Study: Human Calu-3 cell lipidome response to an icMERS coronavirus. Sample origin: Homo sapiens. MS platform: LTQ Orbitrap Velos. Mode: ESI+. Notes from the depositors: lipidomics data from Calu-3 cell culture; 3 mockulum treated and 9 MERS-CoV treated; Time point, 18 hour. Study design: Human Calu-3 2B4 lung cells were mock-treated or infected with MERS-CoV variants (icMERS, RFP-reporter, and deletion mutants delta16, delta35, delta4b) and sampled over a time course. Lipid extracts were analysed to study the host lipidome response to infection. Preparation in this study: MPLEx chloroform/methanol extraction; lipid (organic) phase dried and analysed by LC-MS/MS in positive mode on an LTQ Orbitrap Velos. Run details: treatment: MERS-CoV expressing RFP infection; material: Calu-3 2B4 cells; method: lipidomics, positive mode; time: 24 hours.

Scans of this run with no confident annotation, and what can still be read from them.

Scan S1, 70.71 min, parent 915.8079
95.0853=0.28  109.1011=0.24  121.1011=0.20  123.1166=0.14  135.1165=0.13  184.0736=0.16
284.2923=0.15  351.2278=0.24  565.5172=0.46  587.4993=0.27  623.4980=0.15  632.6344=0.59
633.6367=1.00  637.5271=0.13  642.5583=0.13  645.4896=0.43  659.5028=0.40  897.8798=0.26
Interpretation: Best ion formula, uncertain: C57H107N2O6+. Another ion of the same compound would help confirm this. Estimated probability 0.75.

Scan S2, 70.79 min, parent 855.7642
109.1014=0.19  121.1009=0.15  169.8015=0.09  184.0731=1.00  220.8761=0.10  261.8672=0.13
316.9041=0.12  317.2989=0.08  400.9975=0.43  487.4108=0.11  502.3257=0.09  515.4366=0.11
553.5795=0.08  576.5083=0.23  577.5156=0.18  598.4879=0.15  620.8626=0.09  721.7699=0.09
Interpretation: By mass alone: 121.1009 C9H13+, 109.1014 C8H13+.

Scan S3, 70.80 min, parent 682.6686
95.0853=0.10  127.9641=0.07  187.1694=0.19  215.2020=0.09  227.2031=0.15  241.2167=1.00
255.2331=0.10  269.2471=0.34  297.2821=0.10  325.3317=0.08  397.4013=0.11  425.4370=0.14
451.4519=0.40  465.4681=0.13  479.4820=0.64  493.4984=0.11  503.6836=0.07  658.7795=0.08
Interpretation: Fragment formulas: 479.4820 C32H63O2+, 451.4519 C30H59O2+, 425.4370 C28H57O2+, 269.2471 C17H33O2+, 241.2167 C15H29O2+, 187.1694 C11H23O2+. [M+NH4]+ of C43H84O4; a weak lead is 9-hexadecanoyloxyheptacosanoic acid, CCCCCCCCCCCCCCCCCCC(CCCCCCCC(=O)O)OC(=O)CCCCCCCCCCCCCCC or something close to it. Estimated probability 0.51.

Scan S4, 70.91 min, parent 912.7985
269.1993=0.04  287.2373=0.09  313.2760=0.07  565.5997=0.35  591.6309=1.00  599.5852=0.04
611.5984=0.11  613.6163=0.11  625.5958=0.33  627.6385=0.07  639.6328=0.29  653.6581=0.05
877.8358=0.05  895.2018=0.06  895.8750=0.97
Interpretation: Best ion formula, uncertain: C58H106NO6+. This scan alone may not settle the call.

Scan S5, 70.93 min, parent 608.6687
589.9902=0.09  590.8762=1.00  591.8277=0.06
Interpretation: Best ion formula, uncertain: C41H86NO+.

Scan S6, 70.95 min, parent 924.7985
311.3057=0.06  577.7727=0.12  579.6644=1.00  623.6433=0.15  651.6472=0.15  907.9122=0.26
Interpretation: Best ion formula, uncertain: C59H106NO6+.

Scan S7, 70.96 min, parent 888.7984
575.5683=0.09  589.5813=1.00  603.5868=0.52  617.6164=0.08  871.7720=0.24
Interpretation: Best ion formula, uncertain: C56H106NO6+. Estimated probability 0.66.

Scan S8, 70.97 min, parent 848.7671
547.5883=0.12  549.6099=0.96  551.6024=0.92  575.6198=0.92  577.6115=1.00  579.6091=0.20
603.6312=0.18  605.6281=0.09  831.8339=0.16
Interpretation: Best ion formula, uncertain: C53H102NO6+. This scan alone may not settle the call.

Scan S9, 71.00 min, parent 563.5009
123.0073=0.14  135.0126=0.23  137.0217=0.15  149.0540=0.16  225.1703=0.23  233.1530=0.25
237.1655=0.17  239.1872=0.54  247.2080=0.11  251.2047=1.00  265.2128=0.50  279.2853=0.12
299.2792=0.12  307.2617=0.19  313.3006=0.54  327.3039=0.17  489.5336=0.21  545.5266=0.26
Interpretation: Ion formula C36H67O4+; adduct and structure open. This scan alone may not settle the call.

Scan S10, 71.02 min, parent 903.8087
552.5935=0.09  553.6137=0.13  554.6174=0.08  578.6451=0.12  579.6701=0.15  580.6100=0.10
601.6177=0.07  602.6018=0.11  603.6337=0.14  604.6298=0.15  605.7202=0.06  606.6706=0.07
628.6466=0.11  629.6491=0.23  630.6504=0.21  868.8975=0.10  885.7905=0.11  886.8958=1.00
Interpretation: Best ion formula, uncertain: C56H107N2O6+. Another ion of the same compound would help confirm this.

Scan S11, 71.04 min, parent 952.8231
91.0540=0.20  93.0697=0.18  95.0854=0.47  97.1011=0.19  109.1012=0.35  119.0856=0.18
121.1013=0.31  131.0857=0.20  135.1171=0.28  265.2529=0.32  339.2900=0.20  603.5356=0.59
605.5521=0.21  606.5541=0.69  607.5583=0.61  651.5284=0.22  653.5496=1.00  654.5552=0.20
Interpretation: By mass alone: 135.1171 C10H15+, 131.0857 C10H11+, 121.1013 C9H13+, 119.0856 C9H11+, 109.1012 C8H13+, 97.1011 C7H13+, 95.0854 C7H11+, 91.0540 C7H7+.

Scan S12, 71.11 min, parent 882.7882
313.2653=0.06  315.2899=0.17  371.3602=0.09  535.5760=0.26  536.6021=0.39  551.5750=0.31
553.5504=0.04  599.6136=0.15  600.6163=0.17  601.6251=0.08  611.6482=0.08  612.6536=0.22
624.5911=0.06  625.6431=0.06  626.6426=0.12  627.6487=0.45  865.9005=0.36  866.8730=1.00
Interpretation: Best ion formula, uncertain: C57H104NO5+. This scan alone may not settle the call.

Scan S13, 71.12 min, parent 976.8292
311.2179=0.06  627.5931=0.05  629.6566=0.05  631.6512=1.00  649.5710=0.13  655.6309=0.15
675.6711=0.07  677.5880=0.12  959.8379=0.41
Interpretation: Ion formula C63H110NO6+; adduct and structure open.

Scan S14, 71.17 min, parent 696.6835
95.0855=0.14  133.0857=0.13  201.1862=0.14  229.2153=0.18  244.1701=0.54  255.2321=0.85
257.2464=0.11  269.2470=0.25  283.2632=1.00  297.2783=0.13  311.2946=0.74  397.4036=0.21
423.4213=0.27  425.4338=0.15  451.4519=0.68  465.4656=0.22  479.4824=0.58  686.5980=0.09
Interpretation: Fragments: 451.4519 C30H59O2+, 311.2946 C20H39O2+, 283.2632 C18H35O2+, 255.2321 C16H31O2+. [M+NH4]+ of C44H86O4; a weak lead is dinonadecan-9-yl hexanedioate, CCCCCCCCCCC(CCCCCCCC)OC(=O)CCCCC(=O)OC(CCCCCCCC)CCCCCCCCCC or something close to it. Likely class: Fatty Acyls. Estimated probability 0.51.

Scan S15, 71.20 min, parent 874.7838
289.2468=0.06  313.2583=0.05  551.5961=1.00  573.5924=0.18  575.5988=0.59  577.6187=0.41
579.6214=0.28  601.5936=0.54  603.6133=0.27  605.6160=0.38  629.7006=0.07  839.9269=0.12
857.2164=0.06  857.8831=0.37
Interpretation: Best ion formula, uncertain: C55H104NO6+.

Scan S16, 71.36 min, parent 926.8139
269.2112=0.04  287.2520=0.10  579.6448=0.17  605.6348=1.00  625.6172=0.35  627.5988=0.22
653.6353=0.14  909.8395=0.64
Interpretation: Ion formula C59H108NO6+; adduct and structure open. This scan alone may not settle the call.

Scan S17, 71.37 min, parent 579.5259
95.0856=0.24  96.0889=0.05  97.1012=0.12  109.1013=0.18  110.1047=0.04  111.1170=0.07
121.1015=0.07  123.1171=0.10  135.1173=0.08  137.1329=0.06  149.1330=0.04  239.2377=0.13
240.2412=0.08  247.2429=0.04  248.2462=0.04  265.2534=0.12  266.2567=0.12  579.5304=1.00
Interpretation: By mass alone: 137.1329 C10H17+, 135.1173 C10H15+, 123.1171 C9H15+, 121.1015 C9H13+, 111.1170 C8H15+, 109.1013 C8H13+, 97.1012 C7H13+, 95.0856 C7H11+.

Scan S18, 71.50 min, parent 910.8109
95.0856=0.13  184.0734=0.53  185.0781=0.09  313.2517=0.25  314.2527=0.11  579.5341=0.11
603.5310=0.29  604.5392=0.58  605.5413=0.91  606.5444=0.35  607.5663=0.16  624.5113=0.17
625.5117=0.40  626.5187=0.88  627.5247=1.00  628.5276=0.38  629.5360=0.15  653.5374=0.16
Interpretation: By mass alone: 95.0856 C7H11+.

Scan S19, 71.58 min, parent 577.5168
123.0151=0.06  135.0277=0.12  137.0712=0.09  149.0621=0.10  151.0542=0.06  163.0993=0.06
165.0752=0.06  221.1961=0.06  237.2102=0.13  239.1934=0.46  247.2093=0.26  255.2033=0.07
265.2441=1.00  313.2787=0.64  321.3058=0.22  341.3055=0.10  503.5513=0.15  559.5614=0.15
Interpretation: Ion formula C37H69O4+; adduct and structure open. This scan alone may not settle the call.

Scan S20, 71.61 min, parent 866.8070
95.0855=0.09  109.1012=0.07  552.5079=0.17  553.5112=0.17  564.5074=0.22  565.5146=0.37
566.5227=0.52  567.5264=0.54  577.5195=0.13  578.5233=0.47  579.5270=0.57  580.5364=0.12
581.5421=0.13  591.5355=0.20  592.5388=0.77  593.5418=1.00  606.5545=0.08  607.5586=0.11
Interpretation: Best ion formula, uncertain: C54H106NO6+. The selected precursor is its M+2 isotope peak.

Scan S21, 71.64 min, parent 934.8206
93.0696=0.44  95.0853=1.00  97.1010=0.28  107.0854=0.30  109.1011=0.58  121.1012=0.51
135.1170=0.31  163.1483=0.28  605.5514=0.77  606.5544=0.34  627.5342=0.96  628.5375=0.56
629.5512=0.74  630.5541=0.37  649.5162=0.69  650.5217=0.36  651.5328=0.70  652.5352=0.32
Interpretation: Best ion formula, uncertain: C61H108NO5+. Another ion of the same compound would help confirm this. Estimated probability 0.57.

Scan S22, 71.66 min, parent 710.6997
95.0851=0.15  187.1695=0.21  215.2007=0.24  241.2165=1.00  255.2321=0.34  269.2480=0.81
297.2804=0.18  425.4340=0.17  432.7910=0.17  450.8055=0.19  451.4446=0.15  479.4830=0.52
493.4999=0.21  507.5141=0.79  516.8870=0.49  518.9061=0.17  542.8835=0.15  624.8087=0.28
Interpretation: Peaks explained: 507.5141 C34H67O2+, 479.4830 C32H63O2+, 269.2480 C17H33O2+, 241.2165 C15H29O2+. Ion C45H92NO4+, likely [M+NH4]+ of C45H88O4; structure open. Estimated probability 0.73.

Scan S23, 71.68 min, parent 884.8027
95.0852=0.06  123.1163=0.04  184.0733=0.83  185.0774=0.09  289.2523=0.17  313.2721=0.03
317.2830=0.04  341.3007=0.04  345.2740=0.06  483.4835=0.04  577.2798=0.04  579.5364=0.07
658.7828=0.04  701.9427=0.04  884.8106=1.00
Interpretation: By mass alone: 123.1163 C9H15+, 95.0852 C7H11+.

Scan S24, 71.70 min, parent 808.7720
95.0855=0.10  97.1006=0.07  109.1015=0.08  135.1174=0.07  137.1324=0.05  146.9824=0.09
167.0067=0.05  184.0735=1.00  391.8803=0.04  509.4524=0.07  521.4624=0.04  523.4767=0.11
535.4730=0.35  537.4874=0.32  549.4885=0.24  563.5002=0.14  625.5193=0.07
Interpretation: By mass alone: 137.1324 C10H17+, 135.1174 C10H15+, 109.1015 C8H13+, 95.0855 C7H11+.

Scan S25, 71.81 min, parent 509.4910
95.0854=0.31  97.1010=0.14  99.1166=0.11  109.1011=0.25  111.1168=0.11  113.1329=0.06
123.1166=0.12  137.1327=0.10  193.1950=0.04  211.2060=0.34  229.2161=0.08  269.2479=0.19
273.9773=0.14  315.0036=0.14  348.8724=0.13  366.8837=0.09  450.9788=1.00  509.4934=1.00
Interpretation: Best ion formula, uncertain: C33H65O3+. This scan alone may not settle the call. Estimated probability 0.79.
